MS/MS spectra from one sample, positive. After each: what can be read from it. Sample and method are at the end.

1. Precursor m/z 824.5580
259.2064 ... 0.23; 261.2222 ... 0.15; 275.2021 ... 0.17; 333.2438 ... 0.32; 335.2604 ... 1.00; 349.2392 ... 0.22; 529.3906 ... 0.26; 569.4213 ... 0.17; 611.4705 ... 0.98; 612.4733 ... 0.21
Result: No annotation. tR 12.5 min.

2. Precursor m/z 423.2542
95.0495 ... 0.14 [C6H7O+]; 109.0644 ... 0.08 [C7H9O+]; 147.1153 ... 0.08; 157.0996 ... 0.28; 159.0800 ... 0.24 [C11H11O+]; 165.1266 ... 1.00 [C11H17O+]; 166.1300 ... 0.07; 169.1004 ... 0.14 [C13H13+]; 173.0954 ... 0.09 [C12H13O+]; 197.1322 ... 0.16 [C15H17+]
Result: Ion formula probably C27H35O4+. tR 12.0 min.

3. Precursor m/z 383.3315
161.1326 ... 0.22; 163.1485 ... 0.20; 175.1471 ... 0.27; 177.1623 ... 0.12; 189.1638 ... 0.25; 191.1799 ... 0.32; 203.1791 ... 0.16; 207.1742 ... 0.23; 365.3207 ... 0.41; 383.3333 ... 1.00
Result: Neutral losses: H2O to 365.3207. By mass alone: 163.1485 C12H19+, 161.1326 C12H17+. tR 12.6 min.

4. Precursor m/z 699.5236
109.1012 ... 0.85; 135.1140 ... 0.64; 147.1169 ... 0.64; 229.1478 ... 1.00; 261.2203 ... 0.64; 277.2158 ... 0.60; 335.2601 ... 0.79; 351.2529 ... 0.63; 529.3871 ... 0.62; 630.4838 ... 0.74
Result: By mass alone: 147.1169 C11H15+, 109.1012 C8H13+. tR 12.1 min.

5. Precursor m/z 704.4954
163.1475 ... 0.17 [C12H19+]; 175.1476 ... 0.29 [C13H19+]; 189.1637 ... 0.16 [C14H21+]; 191.1797 ... 0.89 [C14H23+]; 203.1794 ... 0.21 [C15H23+]; 217.1957 ... 0.18; 313.2745 ... 0.40 [C19H37O3+]; 425.3800 ... 0.23; 441.3740 ... 1.00; 459.3853 ... 0.42
Result: Likely formula C37H66O11 ([M+NH4]+, ion C37H70NO11+). tR 12.5 min.

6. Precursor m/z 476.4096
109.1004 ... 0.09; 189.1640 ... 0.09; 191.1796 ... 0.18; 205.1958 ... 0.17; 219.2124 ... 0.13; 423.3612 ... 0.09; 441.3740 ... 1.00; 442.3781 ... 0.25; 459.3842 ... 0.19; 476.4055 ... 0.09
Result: Ion formula C30H54NO3+; adduct and structure open. A better scan would help confirm this. tR 12.0 min.

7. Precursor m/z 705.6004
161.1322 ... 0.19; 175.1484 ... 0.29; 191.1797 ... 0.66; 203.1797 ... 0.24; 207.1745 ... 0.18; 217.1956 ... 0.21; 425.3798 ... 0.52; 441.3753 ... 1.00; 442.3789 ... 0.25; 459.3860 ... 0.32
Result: By mass alone: 161.1322 C12H17+. tR 12.5 min.

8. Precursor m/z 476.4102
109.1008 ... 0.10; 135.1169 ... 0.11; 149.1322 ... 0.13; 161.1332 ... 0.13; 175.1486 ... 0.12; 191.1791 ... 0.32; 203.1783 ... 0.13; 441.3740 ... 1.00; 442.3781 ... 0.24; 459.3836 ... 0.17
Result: Likely formula C30H50O3 ([M+NH4]+, ion C30H54NO3+). tR 12.2 min.

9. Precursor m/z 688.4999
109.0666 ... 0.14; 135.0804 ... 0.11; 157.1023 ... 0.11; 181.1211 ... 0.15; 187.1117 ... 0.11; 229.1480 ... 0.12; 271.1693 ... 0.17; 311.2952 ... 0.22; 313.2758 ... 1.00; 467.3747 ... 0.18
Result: By mass alone: 135.0804 C9H11O+. tR 12.7 min.

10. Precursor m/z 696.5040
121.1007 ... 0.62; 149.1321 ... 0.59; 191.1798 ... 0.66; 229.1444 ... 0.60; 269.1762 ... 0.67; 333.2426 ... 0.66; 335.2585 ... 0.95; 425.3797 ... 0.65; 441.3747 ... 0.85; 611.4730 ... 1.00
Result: By mass alone: 149.1321 C11H17+. tR 12.5 min.

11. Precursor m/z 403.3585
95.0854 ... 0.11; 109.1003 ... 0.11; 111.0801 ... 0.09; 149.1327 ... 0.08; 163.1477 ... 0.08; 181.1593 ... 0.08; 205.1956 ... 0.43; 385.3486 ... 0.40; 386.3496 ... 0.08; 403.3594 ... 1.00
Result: By mass alone: 163.1477 C12H19+, 149.1327 C11H17+, 111.0801 C7H11O+, 109.1003 C8H13+, 95.0854 C7H11+. tR 12.6 min.

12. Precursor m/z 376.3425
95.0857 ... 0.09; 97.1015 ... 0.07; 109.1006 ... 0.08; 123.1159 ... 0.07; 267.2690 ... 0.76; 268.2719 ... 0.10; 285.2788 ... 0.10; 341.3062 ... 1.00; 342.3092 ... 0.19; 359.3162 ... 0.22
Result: Probably MG 18:0, C21H42O4, as [M+NH4]+. tR 12.2 min.

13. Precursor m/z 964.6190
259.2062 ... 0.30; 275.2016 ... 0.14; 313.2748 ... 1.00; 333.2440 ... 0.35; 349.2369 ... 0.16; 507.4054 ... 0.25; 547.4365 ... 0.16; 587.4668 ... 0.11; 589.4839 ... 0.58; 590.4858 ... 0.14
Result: No confident match or formula. tR 12.4 min.

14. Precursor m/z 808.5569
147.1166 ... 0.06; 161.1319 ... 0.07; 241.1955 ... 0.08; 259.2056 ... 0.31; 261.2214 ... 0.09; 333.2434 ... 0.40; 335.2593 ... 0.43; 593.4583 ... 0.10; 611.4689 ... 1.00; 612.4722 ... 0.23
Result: By mass alone: 161.1319 C12H17+, 147.1166 C11H15+. tR 12.6 min.

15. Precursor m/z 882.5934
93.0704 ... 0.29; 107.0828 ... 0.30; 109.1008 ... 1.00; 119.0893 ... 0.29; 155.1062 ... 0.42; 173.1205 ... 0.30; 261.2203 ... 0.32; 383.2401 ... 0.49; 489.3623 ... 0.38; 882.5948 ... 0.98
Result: By mass alone: 155.1062 C9H15O2+, 109.1008 C8H13+, 93.0704 C7H9+. tR 12.7 min.

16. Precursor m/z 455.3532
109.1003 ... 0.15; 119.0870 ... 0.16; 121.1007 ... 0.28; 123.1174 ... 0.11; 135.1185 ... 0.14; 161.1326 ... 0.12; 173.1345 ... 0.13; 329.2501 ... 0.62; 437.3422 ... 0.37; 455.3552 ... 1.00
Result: Neutral losses: H2O to 437.3422. By mass alone: 161.1326 C12H17+, 109.1003 C8H13+. tR 12.6 min.

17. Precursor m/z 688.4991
81.0702 ... 0.10 [C6H9+]; 109.0645 ... 0.13 [C7H9O+]; 133.1017 ... 0.11; 149.0952 ... 0.10 [C10H13O+]; 255.1620 ... 0.15 [C17H21NO+•]; 271.1708 ... 0.11; 289.1770 ... 0.14; 313.2755 ... 1.00 [C22H35N+•]; 314.2756 ... 0.11; 467.3728 ... 0.16 [C28H51O5+]
Result: Ion formula probably C37H70NO10+. This ion alone may not settle the call. tR 12.5 min.

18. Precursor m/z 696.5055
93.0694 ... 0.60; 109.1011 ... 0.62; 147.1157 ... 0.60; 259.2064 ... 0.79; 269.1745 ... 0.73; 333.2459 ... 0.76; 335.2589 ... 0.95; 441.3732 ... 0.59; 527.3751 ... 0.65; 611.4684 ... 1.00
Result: By mass alone: 109.1011 C8H13+, 93.0694 C7H9+. tR 12.5 min.

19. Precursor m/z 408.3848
109.1010 ... 0.27 [C8H13+]; 163.1481 ... 0.17 [C12H19+]; 177.1634 ... 0.45 [C13H21+]; 193.1951 ... 0.24 [C14H25+]; 195.1744 ... 0.49 [C13H23O+]; 213.1856 ... 0.36; 373.3478 ... 0.62; 391.3585 ... 1.00; 392.3615 ... 0.19; 408.3851 ... 0.37 [precursor]
Result: Likely formula C26H46O2 ([M+NH4]+, ion C26H50NO2+). tR 12.4 min.

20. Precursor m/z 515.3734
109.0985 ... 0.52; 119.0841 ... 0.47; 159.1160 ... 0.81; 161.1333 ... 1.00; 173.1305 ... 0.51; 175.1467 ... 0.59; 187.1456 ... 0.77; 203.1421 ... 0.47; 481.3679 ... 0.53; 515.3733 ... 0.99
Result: Ion formula probably C32H51O5+. A better scan would help confirm this. tR 12.7 min.

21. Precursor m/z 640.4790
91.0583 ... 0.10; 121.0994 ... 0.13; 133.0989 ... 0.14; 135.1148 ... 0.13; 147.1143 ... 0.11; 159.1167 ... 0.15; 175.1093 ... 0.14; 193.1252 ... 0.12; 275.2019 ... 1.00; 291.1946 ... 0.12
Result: Ion formula probably C36H66NO8+. tR 12.4 min.

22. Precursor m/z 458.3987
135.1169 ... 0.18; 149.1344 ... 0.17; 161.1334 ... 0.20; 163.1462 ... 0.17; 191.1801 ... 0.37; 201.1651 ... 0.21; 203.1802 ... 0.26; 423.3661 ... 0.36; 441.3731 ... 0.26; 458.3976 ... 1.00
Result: Ion formula C30H52NO2+; adduct and structure open. A better scan would help confirm this. tR 12.7 min.

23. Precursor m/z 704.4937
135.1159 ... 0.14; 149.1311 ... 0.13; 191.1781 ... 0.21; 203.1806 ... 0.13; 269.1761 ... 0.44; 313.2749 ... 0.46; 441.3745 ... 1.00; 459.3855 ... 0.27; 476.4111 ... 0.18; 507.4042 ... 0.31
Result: Ion formula probably C37H70NO11+. tR 12.2 min.

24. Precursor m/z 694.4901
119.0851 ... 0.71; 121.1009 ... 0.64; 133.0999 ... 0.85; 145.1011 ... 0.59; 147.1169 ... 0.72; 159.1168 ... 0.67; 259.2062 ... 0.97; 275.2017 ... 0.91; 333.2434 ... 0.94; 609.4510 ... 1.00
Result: By mass alone: 159.1168 C12H15+, 147.1169 C11H15+, 145.1011 C11H13+, 119.0851 C9H11+. tR 12.1 min.

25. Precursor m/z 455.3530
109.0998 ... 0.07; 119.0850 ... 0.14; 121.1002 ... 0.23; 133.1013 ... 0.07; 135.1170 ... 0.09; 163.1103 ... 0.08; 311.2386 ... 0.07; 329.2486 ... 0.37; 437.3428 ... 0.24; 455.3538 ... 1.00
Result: By mass alone: 135.1170 C10H15+, 119.0850 C9H11+. tR 12.4 min.

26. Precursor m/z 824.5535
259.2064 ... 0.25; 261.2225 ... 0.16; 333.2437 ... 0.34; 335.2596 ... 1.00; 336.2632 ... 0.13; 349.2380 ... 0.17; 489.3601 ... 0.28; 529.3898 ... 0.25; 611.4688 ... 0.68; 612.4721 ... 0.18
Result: Unknown. tR 12.4 min.

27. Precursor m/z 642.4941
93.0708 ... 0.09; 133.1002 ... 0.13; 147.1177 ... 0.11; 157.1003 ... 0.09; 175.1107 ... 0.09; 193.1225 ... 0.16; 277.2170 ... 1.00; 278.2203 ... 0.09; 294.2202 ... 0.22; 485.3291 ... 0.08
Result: By mass alone: 157.1003 C12H13+. tR 12.7 min.

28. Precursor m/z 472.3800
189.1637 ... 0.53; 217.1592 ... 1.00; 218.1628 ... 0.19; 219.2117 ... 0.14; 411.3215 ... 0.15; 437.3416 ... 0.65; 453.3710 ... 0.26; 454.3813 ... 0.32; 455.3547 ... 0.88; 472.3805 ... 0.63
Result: Neutral losses: H2O + NH3 to 437.3416. Candidate ion formulas, none certain: C27H54NO3S+ 0.13. tR 12.2 min.

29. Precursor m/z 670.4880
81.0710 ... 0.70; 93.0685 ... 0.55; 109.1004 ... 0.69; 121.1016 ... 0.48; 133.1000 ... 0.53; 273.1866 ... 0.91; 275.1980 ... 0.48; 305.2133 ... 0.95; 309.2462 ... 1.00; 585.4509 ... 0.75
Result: Ion formula probably C37H68NO9+. tR 12.1 min.

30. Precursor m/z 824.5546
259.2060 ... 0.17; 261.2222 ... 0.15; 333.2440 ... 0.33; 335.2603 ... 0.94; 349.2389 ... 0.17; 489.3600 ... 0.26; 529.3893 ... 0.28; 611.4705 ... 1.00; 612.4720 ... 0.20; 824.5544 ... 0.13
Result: No confident match or formula. tR 12.4 min.

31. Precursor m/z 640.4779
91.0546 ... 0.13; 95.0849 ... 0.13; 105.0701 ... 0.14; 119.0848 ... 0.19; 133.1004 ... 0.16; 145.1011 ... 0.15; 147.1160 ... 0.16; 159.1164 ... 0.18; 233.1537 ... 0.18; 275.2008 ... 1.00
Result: Candidate ion formulas, none certain: C36H66NO8+ 0.65. If C36H66NO8+: assigned ions: 275.2008 C18H27O2+, 233.1537 C15H21O2+, 159.1164 C12H15+, 147.1160 C11H15+, 145.1011 C11H13+, 119.0848 C9H11+, 105.0701 C8H9+, 95.0849 C7H11+, 91.0546 C7H7+. tR 12.1 min.

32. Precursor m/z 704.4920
93.0712 ... 0.14; 109.1014 ... 0.12 [C8H13+]; 137.0935 ... 0.14; 213.1135 ... 0.13 [C14H15NO+•]; 239.2386 ... 0.12; 269.1746 ... 0.51 [C15H25O4+]; 313.2727 ... 1.00 [C19H37O3+]; 467.3752 ... 0.11; 507.4052 ... 0.20; 508.4003 ... 0.11 [C30H54NO5+]
Result: Likely formula C37H66O11 ([M+NH4]+, ion C37H70NO11+). A better scan would help confirm this. tR 12.2 min.

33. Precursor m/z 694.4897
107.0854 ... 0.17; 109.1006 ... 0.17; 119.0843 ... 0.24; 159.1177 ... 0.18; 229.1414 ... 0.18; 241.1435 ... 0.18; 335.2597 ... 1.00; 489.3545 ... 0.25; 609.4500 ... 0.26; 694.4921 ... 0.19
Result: By mass alone: 109.1006 C8H13+, 107.0854 C8H11+. tR 12.4 min.

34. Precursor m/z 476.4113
149.1312 ... 0.11 [C11H17+]; 161.1312 ... 0.12 [C12H17+]; 163.1481 ... 0.13 [C12H19+]; 175.1477 ... 0.14 [C13H19+]; 189.1646 ... 0.15; 191.1791 ... 0.57 [C14H23+]; 203.1797 ... 0.16 [C15H23+]; 441.3744 ... 1.00; 442.3778 ... 0.20; 459.3837 ... 0.18 [C30H51O3+]
Result: Likely formula C30H50O3 ([M+NH4]+, ion C30H54NO3+). tR 12.4 min.

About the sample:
Source: Euphorbia segetalis
Mass spectrometer: Maxis II q-TOF
Preparation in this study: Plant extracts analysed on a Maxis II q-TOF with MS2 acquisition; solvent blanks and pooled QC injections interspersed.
Project: Various plant parts
